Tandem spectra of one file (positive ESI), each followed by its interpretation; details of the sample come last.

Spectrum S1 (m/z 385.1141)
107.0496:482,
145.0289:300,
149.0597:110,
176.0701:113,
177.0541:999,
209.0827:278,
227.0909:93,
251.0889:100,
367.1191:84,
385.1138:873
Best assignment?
Ion formula probably C17H21O10+. A better scan would help confirm this. tR 95 s.
Peak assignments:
  m/z 385.1138 C17H21O10+ (precursor)
  m/z 251.0889 C13H15O5+
  m/z 227.0909 C11H15O5+
  m/z 177.0541 C10H9O3+
  m/z 149.0597 C9H9O2+
  m/z 145.0289 C9H5O2+
  m/z 107.0496 C7H7O+

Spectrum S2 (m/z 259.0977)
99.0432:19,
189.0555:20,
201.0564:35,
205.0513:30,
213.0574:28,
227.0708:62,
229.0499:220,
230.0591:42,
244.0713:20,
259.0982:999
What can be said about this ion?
Likely formula C15H14O4 ([M+H]+, ion C15H15O4+). tR 96 s.
Peak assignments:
  m/z 259.0982 C15H15O4+ (precursor)
  m/z 229.0499 C13H9O4+ (C2H6 lost)
  m/z 227.0708 C14H11O3+ (CH4O lost)
  m/z 189.0555 C11H9O3+ (C4H6O lost)
  m/z 99.0432 C5H7O2+
Possible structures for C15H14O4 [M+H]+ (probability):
  Xanthoxyletin, COc1c2c(cc3oc(=O)ccc13)OC(C)(C)C=C2 (0.24)
  5-Methoxyseselin, COc1cc2c(c3oc(=O)ccc13)C=CC(C)(C)O2 (0.07)
  something else (0.69)

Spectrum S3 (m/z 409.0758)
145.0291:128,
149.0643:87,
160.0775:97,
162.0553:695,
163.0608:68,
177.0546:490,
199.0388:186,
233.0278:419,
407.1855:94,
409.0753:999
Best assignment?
Ion formula probably C16H18NaO11+. A better scan would help confirm this. tR 98 s.
Peak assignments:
  m/z 409.0753 C16H18NaO11+ (precursor)
  m/z 199.0388 C12H7O3+
  m/z 177.0546 C10H9O3+
  m/z 145.0291 C9H5O2+

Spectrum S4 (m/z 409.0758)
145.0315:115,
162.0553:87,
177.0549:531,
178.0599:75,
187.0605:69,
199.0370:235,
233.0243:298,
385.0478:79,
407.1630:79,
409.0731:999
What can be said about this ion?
[M+Na]+ of C16H18O11; best candidate, uncertain: O-Feruloylgalactaric acid, COc1cc(C=CC(=O)OC(C(=O)O)C(O)C(O)C(O)C(=O)O)ccc1O. A better scan would help confirm this. tR 100 s.
Peak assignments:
  m/z 409.0731 C16H18NaO11+ (precursor)
  m/z 187.0605 C8H11O5+
  m/z 177.0549 C10H9O3+
Possible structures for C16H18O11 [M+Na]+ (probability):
  O-Feruloylgalactaric acid, COc1cc(C=CC(=O)OC(C(=O)O)C(O)C(O)C(O)C(=O)O)ccc1O (0.65)
  something else (0.35)

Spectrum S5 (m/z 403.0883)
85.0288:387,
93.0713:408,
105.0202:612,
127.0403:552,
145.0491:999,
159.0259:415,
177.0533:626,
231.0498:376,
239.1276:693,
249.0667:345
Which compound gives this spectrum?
Ion formula C16H19O12+; adduct and structure open. A better scan would help confirm this. tR 102 s.

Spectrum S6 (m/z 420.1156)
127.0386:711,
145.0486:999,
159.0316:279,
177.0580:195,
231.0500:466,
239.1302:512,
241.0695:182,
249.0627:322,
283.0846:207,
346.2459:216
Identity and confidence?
Ion formula probably C16H22NO12+. A better scan would help confirm this. tR 102 s.
Peak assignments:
  m/z 241.0695 C11H13O6+
  m/z 231.0500 C9H11O7+
  m/z 145.0486 C6H9O4+
  m/z 127.0386 C6H7O3+

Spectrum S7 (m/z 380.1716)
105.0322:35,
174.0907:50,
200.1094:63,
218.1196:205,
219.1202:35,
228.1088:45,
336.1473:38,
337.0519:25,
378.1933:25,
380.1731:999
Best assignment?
Ion formula probably C19H26NO7+. A better scan would help confirm this. tR 103 s.

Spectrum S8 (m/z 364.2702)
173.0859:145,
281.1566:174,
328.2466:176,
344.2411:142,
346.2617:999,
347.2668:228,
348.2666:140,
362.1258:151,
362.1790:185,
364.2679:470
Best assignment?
Ion formula probably C18H38NO6+. tR 105 s.
Peak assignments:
  m/z 364.2679 C18H38NO6+ (precursor)
  m/z 346.2617 C18H36NO5+ (H2O lost)
  m/z 328.2466 C18H34NO4+ (2 H2O lost)
Possible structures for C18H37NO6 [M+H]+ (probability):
  N-dodecyl-2,3,4,5,6-pentahydroxyhexanamide, CCCCCCCCCCCCNC(=O)C(O)C(O)C(O)C(O)CO (0.20)
  something else (0.80)

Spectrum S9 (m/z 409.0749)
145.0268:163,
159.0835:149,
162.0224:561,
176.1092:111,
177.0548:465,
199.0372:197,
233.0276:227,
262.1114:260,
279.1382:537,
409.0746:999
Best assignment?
Ion formula C16H18NaO11+; adduct and structure open. tR 107 s.

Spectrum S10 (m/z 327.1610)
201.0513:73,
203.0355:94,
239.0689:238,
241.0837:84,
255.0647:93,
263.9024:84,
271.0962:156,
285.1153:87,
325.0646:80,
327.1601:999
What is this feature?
Ion formula C20H23O4+; adduct and structure open. A better scan would help confirm this. tR 109 s.

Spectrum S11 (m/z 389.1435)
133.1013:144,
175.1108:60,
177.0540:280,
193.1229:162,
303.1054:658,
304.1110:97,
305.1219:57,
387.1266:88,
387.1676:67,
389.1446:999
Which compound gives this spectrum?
Likely formula C15H26O10 ([M+Na]+, ion C15H26NaO10+). A better scan would help confirm this. tR 110 s.
Peak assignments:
  m/z 389.1446 C15H26NaO10+ (precursor)
  m/z 193.1229 C12H17O2+
  m/z 177.0540 C10H9O3+
  m/z 133.1013 C10H13+

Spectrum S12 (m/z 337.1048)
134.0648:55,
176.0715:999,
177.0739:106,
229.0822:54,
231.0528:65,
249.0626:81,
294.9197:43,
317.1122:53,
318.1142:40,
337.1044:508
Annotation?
Ion formula probably C18H18NaO5+. A better scan would help confirm this. Some main peaks are unassigned, so the spectrum may be mixed. tR 112 s.

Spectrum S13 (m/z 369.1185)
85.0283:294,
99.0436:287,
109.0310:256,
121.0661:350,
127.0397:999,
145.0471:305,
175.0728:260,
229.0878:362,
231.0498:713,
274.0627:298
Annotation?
Ion formula probably C17H21O9+. A better scan would help confirm this. Some main peaks are unassigned, so the spectrum may be mixed. tR 112 s.

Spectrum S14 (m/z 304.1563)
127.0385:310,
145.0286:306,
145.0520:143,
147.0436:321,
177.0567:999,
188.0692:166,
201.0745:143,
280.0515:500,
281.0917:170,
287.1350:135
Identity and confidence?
Ion formula probably C17H22NO4+. A better scan would help confirm this. Some main peaks are unassigned, so the spectrum may be mixed. tR 113 s.

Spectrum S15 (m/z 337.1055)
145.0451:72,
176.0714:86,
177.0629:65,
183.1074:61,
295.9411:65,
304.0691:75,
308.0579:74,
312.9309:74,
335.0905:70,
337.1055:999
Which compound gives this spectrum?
Ion formula probably C18H18NaO5+. A better scan would help confirm this. tR 114 s.

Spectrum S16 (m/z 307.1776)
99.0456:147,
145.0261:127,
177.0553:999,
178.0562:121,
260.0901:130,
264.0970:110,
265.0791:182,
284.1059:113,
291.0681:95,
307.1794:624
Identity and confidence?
Not annotated. tR 114 s.

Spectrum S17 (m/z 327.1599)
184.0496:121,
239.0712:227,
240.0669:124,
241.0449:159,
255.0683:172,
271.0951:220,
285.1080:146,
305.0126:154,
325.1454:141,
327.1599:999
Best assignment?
Ion formula C20H23O4+; adduct and structure open. A better scan would help confirm this. tR 115 s.

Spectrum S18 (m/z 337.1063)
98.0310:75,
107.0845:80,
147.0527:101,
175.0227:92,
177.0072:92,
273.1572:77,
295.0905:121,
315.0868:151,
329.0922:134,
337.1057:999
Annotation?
Ion formula probably C18H18NaO5+. A better scan would help confirm this. tR 115 s.

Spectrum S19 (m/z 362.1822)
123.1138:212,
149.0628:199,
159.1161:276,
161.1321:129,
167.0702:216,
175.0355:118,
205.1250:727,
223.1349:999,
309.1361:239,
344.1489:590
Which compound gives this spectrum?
Ion formula C16H28NO8+; adduct and structure open. A better scan would help confirm this. tR 119 s.

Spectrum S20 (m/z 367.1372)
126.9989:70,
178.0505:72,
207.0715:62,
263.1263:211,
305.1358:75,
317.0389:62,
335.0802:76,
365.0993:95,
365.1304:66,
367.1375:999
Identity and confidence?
Ion formula C16H24NaO8+; adduct and structure open. A better scan would help confirm this. tR 119 s.

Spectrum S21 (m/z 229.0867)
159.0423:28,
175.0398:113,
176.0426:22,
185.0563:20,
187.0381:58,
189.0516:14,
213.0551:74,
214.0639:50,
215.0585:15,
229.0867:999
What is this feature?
Likely formula C14H12O3 ([M+H]+, ion C14H13O3+). Likely class: Coumarins and derivatives. A better scan would help confirm this. tR 121 s.
Peak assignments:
  m/z 229.0867 C14H13O3+ (precursor)
  m/z 213.0551 C13H9O3+ (CH4 lost)
  m/z 187.0381 C11H7O3+ (C3H6 lost)
  m/z 175.0398 C10H7O3+ (C4H6 lost)
Possible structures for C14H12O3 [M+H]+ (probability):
  Seselin, CC1(C)C=Cc2c(ccc3ccc(=O)oc23)O1 (0.08)
  angenomalin, C=C(C)C1Cc2c(ccc3ccc(=O)oc23)O1 (0.07)
  something else (0.85)

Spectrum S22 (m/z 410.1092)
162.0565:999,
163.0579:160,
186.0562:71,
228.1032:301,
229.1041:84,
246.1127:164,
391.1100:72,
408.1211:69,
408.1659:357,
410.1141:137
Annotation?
Ion formula probably C18H20NO10+. A better scan would help confirm this. tR 122 s.

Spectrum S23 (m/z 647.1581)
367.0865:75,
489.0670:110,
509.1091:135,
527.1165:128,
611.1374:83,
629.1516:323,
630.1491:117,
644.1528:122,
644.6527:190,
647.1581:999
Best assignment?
Ion formula probably C28H32NaO16+. tR 123 s.
Peak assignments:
  m/z 629.1516 C28H30NaO15+ (H2O lost)
Possible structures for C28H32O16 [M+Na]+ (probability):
  COc1ccc(-c2cc(=O)c3c(O)c(C4OC(CO)C(O)C(O)C4O)c(O)c(C4OC(CO)C(O)C(O)C4O)c3o2)cc1O (0.05)
  3,8-Di-C-glucopyranosyldiosmetin, COc1ccc(-c2oc3c(C4OC(CO)C(O)C(O)C4O)c(O)cc(O)c3c(=O)c2C2OC(CO)C(O)C(O)C2O)cc1O (0.03)
  COc1cc(-c2cc(=O)c3c(O)c(C4OC(CO)C(O)C(O)C4O)c(O)c(C4OC(CO)C(O)C(O)C4O)c3o2)ccc1O (0.03)
  something else (0.89)

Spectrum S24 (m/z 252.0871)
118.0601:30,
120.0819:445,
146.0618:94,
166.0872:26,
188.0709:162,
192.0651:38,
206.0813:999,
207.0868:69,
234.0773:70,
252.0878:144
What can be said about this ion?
Likely n-carboxyacetyl-d-phenylalanine, O=C(O)CC(=O)NC(Cc1ccccc1)C(=O)O (C12H13NO5, [M+H]+). Likely class: Carboxylic acids and derivatives. tR 126 s.
Peak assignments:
  m/z 252.0878 C12H14NO5+ (precursor)
  m/z 234.0773 C12H12NO4+ (H2O lost)
  m/z 206.0813 C11H12NO3+ (CH2O2 lost)
  m/z 188.0709 C11H10NO2+ (CH2O2 + H2O lost)
  m/z 120.0819 C8H10N+ phenylalanine immonium
Possible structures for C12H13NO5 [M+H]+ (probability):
  n-carboxyacetyl-d-phenylalanine, O=C(O)CC(=O)NC(Cc1ccccc1)C(=O)O (0.74)
  something else (0.26)

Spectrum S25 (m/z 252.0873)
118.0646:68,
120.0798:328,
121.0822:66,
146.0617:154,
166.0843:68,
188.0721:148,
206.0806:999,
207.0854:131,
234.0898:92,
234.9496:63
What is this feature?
[M+H]+ of C12H13NO5; best candidate, uncertain: n-carboxyacetyl-d-phenylalanine, O=C(O)CC(=O)NC(Cc1ccccc1)C(=O)O. A better scan would help confirm this. tR 127 s.
Peak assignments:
  m/z 206.0806 C11H12NO3+ (CH2O2 lost)
  m/z 188.0721 C11H10NO2+ (CH2O2 + H2O lost)
  m/z 120.0798 C8H10N+
  m/z 118.0646 C8H8N+
Possible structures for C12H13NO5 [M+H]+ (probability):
  n-carboxyacetyl-d-phenylalanine, O=C(O)CC(=O)NC(Cc1ccccc1)C(=O)O (0.58)
  something else (0.42)

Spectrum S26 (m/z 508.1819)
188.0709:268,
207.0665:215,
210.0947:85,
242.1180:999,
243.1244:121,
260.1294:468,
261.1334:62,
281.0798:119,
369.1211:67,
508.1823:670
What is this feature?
Likely formula C24H29NO11 ([M+H]+, ion C24H30NO11+). Likely class: Quinolines and derivatives. tR 135 s.
Peak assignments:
  m/z 508.1823 C24H30NO11+ (precursor)
  m/z 281.0798 C17H13O4+
  m/z 260.1294 C15H18NO3+
  m/z 242.1180 C15H16NO2+
  m/z 207.0665 C11H11O4+
  m/z 188.0709 C11H10NO2+

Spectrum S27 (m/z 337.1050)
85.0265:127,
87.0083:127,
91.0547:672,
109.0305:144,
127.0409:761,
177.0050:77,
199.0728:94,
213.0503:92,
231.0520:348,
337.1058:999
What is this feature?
Small ions: 91.0547 C7H7+, 87.0083 C3H3O3+. Often a marker: 91.0547 (benzyl or tropylium); isomers are possible. tR 136 s.

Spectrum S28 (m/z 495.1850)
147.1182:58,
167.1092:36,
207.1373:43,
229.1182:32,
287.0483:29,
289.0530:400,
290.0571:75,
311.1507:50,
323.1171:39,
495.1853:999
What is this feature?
Likely formula C22H32O11 ([M+Na]+, ion C22H32NaO11+). A better scan would help confirm this. tR 138 s.
Peak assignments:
  m/z 495.1853 C22H32NaO11+ (precursor)
  m/z 311.1507 C16H23O6+
  m/z 229.1182 C13H18NaO2+

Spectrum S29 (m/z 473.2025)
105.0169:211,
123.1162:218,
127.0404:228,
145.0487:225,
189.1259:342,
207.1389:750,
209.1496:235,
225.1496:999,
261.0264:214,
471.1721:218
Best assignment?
Ion formula probably C22H33O11+. tR 139 s.

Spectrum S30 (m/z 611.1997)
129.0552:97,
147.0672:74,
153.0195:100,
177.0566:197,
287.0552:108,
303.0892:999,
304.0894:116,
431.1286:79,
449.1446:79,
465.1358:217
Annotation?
Tentatively Hesperidin, COc1ccc(C2CC(=O)c3c(O)cc(OC4OC(COC5OC(C)C(O)C(O)C5O)C(O)C(O)C4O)cc3O2)cc1O or a related isomer (C28H34O15, [M+H]+). Likely class: Flavonoids. tR 140 s.
Peak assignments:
  m/z 465.1358 C22H25O11+
  m/z 449.1446 C22H25O10+
  m/z 303.0892 C9H19O11+
  m/z 287.0552 C15H11O6+
  m/z 153.0195 C7H5O4+
  m/z 129.0552 C6H9O3+
Possible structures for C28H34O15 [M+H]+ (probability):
  Hesperidin, COc1ccc(C2CC(=O)c3c(O)cc(OC4OC(COC5OC(C)C(O)C(O)C5O)C(O)C(O)C4O)cc3O2)cc1O (0.63)
  Clematin, COc1cc(C2CC(=O)c3c(O)cc(OC4OC(COC5OC(C)C(O)C(O)C5O)C(O)C(O)C4O)cc3O2)ccc1O (0.04)
  Neohesperidin, COc1ccc(C2CC(=O)c3c(O)cc(OC4OC(CO)C(O)C(O)C4OC4OC(C)C(O)C(O)C4O)cc3O2)cc1O (0.04)
  COc1ccc(C=CC(=O)c2c(O)cc(OC3OC(CO)C(O)C(O)C3OC3OC(C)C(O)C(O)C3O)cc2O)cc1O (0.03)
  something else (0.26)

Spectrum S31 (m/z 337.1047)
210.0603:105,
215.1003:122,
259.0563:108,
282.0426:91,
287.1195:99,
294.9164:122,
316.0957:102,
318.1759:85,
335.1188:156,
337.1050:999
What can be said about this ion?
Neutral losses: C6H6 to 259.0563. tR 146 s.

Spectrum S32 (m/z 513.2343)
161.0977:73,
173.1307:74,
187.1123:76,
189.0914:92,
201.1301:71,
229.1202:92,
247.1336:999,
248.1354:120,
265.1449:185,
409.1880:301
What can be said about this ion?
Likely formula C25H36O11 ([M+H]+, ion C25H37O11+). tR 149 s.
Peak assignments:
  m/z 409.1880 C21H29O8+
  m/z 265.1449 C15H21O4+
  m/z 247.1336 C15H19O3+
  m/z 229.1202 C15H17O2+
  m/z 189.0914 C12H13O2+
  m/z 187.1123 C13H15O+
  m/z 173.1307 C13H17+

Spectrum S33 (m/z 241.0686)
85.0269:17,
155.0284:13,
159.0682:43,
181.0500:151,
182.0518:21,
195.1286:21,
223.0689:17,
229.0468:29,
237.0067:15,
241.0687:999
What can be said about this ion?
[M+Na]+ of C9H14O6; best candidate, uncertain: triacetin, CC(=O)OCC(COC(C)=O)OC(C)=O. A better scan would help confirm this. tR 151 s.
Peak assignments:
  m/z 241.0687 C9H14NaO6+ (precursor)
  m/z 181.0500 C9H9O4+ (H5NaO2 lost)
Possible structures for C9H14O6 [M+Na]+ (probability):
  triacetin, CC(=O)OCC(COC(C)=O)OC(C)=O (0.69)
  dimethyl 3-acetyloxypentanedioate, COC(=O)CC(CC(=O)OC)OC(C)=O (0.03)
  something else (0.28)

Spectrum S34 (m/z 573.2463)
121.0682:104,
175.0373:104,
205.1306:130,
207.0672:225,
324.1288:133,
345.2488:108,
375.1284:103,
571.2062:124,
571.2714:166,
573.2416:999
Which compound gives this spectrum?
Ion formula probably C29H37N2O10+. A better scan would help confirm this. tR 151 s.
Peak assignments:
  m/z 573.2416 C29H37N2O10+ (precursor)
  m/z 375.1284 C16H23O10+
  m/z 324.1288 C12H22NO9+
  m/z 175.0373 C10H7O3+

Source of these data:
Source: Citrus sinensis
MS platform: maXis 4G
Preparation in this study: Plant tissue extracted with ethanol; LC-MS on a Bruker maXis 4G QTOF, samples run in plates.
Genotype: rootstock: Swingle
Material: Leaf
Hlb disease rating: 1
Strain: Hamlin
Dataset: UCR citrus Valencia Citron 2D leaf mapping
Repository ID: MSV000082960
